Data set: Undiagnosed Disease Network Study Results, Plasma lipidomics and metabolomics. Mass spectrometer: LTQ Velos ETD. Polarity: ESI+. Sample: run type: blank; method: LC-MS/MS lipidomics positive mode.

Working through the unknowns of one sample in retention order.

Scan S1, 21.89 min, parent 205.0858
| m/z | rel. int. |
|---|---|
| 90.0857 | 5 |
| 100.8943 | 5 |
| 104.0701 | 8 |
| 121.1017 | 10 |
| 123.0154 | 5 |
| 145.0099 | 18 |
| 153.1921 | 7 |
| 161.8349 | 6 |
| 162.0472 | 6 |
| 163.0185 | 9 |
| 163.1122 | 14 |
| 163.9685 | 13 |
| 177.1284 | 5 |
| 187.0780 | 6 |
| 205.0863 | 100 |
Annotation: Best ion formula, uncertain: C12H13O3+. A better scan would help confirm this.

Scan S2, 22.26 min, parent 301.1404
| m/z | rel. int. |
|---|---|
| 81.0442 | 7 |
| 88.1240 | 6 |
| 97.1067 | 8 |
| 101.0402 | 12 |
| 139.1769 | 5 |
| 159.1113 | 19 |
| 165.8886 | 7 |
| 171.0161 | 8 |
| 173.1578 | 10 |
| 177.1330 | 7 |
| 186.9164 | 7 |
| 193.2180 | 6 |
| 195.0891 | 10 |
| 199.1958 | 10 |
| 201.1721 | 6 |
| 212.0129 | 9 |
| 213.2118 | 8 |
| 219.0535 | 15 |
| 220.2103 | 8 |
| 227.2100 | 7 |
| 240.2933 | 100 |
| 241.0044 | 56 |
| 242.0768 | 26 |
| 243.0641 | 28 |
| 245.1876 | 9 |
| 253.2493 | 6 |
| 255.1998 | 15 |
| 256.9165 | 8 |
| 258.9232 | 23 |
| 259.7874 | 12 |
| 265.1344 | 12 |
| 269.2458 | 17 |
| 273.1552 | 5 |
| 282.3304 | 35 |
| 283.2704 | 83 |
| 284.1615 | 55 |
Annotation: Best ion formula, uncertain: C16H22NaO4+. This ion alone may not settle the call. Some main peaks are unassigned, so the spectrum may be mixed.

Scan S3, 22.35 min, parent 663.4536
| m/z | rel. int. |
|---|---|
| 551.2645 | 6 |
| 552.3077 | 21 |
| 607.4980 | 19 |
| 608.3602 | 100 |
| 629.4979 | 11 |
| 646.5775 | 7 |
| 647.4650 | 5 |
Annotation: The ion is C42H64O4P+. A better scan would help confirm this. Some main peaks are unassigned, so the spectrum may be mixed.

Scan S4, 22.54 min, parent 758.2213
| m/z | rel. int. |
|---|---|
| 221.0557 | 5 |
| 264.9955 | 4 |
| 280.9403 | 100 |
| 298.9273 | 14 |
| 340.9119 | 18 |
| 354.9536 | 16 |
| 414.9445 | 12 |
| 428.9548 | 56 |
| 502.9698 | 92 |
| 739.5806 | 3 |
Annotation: Reads as siloxane background ion. A better scan would help confirm this.

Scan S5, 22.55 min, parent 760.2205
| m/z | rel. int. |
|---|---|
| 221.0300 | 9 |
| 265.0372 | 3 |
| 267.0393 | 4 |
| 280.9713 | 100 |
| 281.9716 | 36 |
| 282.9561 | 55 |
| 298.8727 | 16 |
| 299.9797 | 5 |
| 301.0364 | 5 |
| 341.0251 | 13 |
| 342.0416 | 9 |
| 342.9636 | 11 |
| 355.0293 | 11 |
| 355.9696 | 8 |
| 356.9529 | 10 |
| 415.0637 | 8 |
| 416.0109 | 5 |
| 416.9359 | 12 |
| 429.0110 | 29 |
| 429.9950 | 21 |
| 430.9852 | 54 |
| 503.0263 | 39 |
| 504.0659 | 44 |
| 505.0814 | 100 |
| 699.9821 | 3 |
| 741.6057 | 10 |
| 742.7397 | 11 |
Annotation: Reads as siloxane background ion. A better scan would help confirm this.

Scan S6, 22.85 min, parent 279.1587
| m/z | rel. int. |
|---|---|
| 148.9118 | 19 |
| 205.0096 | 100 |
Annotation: The ion is C16H23O4+. A better scan would help confirm this. Some main peaks are unassigned, so the spectrum may be mixed.

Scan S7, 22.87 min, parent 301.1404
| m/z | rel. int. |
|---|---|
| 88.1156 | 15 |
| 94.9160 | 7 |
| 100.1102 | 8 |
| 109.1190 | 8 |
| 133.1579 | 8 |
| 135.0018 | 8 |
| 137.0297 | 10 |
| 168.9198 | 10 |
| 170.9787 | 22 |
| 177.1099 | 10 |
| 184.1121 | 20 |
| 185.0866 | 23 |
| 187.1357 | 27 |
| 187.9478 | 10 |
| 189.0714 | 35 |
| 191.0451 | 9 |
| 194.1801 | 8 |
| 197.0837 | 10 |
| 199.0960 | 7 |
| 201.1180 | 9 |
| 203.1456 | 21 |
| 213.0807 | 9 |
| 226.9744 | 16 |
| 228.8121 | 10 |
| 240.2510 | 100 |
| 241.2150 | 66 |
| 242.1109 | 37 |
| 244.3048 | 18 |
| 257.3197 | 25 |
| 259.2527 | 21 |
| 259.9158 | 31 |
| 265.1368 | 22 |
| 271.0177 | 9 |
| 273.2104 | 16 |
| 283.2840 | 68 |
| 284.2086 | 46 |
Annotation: Best ion formula, uncertain: C16H22NaO4+. A better scan would help confirm this. Some main peaks are unassigned, so the spectrum may be mixed.

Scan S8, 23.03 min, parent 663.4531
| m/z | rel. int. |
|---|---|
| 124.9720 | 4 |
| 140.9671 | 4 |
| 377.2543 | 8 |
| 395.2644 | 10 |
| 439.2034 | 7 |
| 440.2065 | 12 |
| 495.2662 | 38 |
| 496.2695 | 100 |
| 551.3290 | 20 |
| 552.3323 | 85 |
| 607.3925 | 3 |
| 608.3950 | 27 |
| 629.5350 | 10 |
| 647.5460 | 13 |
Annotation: Likely Tris(2,4-di-tert-butylphenyl)phosphate, CC(C)(C)c1ccc(OP(=O)(Oc2ccc(C(C)(C)C)cc2C(C)(C)C)Oc2ccc(C(C)(C)C)cc2C(C)(C)C)c(C(C)(C)C)c1 (C42H63O4P, [M+H]+). Likely class: Organic phosphoric acids and derivatives.
Fragment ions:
439.2034: C26H32O4P+
495.2662: C30H40O4P+ (loss of C12H24)
551.3290: C34H48O4P+ (loss of C8H16)
552.3323: C34H49O4P+•
608.3950: C38H57O4P+•
Candidates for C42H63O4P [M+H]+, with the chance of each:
Tris(2,4-di-tert-butylphenyl)phosphate, CC(C)(C)c1ccc(OP(=O)(Oc2ccc(C(C)(C)C)cc2C(C)(C)C)Oc2ccc(C(C)(C)C)cc2C(C)(C)C)c(C(C)(C)C)c1: 0.80
none of these: 0.20

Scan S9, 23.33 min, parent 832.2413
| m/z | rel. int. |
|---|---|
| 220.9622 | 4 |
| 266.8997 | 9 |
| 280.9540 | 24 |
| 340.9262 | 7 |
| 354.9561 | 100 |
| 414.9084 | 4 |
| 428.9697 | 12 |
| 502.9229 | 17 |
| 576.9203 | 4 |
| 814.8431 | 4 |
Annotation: Reads as siloxane background ion. A better scan would help confirm this.

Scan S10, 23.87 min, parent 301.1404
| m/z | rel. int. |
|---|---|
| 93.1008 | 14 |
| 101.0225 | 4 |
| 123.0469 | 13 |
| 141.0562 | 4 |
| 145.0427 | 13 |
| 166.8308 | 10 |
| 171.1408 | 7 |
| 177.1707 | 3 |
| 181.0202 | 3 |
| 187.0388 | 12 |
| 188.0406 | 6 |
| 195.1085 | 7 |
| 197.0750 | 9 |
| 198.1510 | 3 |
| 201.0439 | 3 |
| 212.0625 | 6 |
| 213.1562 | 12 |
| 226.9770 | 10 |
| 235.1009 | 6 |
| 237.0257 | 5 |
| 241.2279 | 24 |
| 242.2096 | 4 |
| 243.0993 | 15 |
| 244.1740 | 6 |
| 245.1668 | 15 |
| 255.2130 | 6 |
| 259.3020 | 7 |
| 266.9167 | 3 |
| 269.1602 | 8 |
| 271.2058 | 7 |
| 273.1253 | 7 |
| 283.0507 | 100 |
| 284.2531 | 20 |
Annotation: The ion is C16H22NaO4+. This ion alone may not settle the call. Some main peaks are unassigned, so the spectrum may be mixed.

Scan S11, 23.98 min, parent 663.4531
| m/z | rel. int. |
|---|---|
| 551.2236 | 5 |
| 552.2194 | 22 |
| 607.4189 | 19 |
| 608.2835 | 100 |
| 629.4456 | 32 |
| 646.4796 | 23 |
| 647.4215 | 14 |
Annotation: The ion is C42H64O4P+. A better scan would help confirm this. Some main peaks are unassigned, so the spectrum may be mixed.

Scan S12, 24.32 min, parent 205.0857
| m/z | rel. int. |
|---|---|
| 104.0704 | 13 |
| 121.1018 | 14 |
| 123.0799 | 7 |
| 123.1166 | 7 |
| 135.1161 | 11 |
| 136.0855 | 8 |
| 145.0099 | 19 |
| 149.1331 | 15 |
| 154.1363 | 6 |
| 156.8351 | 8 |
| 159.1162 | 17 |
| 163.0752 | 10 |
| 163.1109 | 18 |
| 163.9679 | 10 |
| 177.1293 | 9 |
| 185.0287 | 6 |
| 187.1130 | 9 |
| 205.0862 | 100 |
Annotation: Best ion formula, uncertain: C12H13O3+. A better scan would help confirm this.

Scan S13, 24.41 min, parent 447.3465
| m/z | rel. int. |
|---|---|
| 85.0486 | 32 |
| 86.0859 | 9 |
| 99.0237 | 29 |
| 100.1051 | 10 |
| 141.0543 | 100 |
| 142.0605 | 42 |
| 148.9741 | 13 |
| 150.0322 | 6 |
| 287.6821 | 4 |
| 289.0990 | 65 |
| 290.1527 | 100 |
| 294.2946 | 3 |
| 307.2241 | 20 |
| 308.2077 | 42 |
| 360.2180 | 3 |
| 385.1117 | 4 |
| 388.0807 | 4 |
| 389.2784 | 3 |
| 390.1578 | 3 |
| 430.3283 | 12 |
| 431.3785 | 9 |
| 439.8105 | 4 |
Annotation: Best ion formula, uncertain: C28H47O4+.

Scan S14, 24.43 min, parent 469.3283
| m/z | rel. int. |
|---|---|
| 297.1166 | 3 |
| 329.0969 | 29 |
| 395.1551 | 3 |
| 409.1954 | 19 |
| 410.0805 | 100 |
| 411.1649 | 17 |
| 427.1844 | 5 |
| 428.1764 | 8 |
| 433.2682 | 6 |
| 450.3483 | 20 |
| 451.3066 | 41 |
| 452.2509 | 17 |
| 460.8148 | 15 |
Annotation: Best ion formula, uncertain: C28H46NaO4+. This ion alone may not settle the call. Some main peaks are unassigned, so the spectrum may be mixed.

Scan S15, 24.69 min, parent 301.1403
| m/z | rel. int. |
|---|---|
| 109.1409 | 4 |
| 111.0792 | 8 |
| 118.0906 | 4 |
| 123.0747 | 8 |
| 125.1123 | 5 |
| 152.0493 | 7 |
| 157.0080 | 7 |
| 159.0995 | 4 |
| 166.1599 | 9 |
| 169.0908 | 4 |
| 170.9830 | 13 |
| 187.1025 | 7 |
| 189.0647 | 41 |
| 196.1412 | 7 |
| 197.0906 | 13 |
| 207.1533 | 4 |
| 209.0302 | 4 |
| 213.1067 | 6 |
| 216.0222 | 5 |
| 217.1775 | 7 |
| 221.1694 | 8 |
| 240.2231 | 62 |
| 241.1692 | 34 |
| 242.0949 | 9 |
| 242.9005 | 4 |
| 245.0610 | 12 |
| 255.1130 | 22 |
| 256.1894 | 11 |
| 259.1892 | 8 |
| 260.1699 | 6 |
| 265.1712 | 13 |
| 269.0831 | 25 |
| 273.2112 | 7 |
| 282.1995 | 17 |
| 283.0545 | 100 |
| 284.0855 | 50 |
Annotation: Best ion formula, uncertain: C16H22NaO4+. A better scan would help confirm this. Some main peaks are unassigned, so the spectrum may be mixed.

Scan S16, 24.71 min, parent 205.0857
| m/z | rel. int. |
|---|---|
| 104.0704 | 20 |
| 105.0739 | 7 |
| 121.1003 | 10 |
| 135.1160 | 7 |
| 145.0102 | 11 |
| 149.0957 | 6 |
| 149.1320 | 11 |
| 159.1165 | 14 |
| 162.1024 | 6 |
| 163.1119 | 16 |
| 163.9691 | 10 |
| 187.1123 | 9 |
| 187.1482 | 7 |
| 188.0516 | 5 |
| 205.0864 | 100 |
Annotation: Best ion formula, uncertain: C12H13O3+. A better scan would help confirm this.
